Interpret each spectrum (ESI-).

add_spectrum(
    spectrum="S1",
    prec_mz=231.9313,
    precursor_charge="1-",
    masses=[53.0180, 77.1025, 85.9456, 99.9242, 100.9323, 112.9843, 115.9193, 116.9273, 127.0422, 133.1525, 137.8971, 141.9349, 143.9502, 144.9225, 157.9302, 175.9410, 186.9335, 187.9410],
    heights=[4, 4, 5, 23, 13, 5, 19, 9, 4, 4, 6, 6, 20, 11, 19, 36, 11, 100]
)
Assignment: Likely inorganic or metal-containing ion. Confidence 0.80. Retention 30.7 min. CE 21.5.

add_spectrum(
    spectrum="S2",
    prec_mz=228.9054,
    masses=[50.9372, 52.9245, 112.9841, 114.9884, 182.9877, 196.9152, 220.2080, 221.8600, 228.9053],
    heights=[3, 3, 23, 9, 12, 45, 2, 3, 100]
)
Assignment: Likely inorganic or metal-containing ion. Confidence 0.80. Retention 30.7 min. CE 21.5.

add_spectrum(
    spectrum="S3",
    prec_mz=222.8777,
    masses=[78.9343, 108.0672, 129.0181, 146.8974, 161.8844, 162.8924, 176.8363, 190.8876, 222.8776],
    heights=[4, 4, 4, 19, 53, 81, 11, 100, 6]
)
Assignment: Likely inorganic or metal-containing ion. Confidence 0.80. Retention 30.7 min. CE 21.5.

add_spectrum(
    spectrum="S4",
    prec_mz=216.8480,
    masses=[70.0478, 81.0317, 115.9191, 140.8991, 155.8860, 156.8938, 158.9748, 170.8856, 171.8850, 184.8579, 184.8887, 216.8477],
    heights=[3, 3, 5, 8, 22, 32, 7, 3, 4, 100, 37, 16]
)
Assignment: Likely inorganic or metal-containing ion. Confidence 0.80. The spectrum may be mixed. Retention 30.7 min. CE 21.5.

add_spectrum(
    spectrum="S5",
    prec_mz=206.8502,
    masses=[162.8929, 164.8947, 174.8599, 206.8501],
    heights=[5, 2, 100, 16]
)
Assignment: Likely inorganic or metal-containing ion. Confidence 0.80. Retention 30.6 min. CE 21.5.

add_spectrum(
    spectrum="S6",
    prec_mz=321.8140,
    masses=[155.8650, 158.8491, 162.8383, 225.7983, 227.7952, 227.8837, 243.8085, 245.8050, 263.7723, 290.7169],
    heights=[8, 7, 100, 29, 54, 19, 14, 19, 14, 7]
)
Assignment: Likely inorganic or metal-containing ion. Confidence 0.80. Retention 30.7 min. CE 21.5.

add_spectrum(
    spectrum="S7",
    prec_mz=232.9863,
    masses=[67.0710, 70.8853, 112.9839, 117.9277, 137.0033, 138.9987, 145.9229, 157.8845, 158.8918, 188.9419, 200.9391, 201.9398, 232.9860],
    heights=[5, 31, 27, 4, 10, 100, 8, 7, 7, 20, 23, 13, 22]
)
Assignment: Likely inorganic or metal-containing ion. Confidence 0.80. The spectrum may be mixed. Retention 30.7 min. CE 21.5.

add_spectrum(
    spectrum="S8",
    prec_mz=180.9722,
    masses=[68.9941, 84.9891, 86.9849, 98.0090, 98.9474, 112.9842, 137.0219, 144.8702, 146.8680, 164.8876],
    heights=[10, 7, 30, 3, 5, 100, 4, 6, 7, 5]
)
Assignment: Likely inorganic or metal-containing ion. Confidence 0.80. The spectrum may be mixed. Retention 30.7 min. CE 21.5.

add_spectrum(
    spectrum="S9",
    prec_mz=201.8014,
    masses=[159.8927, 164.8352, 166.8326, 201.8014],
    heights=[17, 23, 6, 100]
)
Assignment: Likely inorganic or metal-containing ion. Confidence 0.80. Retention 30.7 min. CE 21.5.

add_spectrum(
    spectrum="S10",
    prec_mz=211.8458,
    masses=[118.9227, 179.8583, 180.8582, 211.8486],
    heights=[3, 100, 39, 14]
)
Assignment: Likely inorganic or metal-containing ion. Confidence 0.80. The spectrum may be mixed. Retention 30.7 min. CE 21.5.

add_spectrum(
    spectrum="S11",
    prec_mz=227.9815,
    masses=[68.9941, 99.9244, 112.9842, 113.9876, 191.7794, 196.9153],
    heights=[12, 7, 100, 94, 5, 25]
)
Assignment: Likely inorganic or metal-containing ion. Confidence 0.80. Retention 30.7 min. CE 21.5.

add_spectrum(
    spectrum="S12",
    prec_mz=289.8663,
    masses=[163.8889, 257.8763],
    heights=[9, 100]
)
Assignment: Likely inorganic or metal-containing ion. A better scan would help confirm this. Confidence 0.78. Retention 30.6 min. CE 21.5.

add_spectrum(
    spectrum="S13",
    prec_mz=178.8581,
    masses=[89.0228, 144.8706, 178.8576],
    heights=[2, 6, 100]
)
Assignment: Likely inorganic or metal-containing ion. A better scan would help confirm this. Confidence 0.78. Retention 30.7 min. CE 21.5.

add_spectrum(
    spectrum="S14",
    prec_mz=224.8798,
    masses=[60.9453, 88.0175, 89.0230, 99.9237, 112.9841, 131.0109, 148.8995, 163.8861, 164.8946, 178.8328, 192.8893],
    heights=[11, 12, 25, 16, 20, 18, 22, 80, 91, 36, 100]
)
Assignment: Likely inorganic or metal-containing ion. Confidence 0.80. Retention 30.7 min. CE 21.5.

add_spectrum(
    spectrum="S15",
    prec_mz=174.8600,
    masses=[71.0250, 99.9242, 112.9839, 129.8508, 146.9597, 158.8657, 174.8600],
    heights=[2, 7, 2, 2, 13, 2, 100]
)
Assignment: Likely inorganic or metal-containing ion. A better scan would help confirm this. Confidence 0.78. Retention 30.7 min. CE 21.5.

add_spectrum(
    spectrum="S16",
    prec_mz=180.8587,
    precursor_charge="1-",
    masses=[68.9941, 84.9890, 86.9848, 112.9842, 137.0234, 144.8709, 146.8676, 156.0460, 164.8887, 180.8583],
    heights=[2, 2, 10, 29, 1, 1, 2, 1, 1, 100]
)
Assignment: Likely inorganic or metal-containing ion. Confidence 0.80. The spectrum may be mixed. Retention 30.7 min. CE 21.5.

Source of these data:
Organism: Solanum lycopersicum
MS platform: Thermo Q Exactive Plus Orbitrap
Study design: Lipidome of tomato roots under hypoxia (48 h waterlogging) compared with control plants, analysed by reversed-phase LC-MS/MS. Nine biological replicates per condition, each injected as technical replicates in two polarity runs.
Sample metadata: method: C30 reversed phase, negative mode; material: roots; extract: isopropanol/chloroform/methanol lipid extraction; treatment: hypoxia (48 h waterlogging); strain: Moneymaker
Study: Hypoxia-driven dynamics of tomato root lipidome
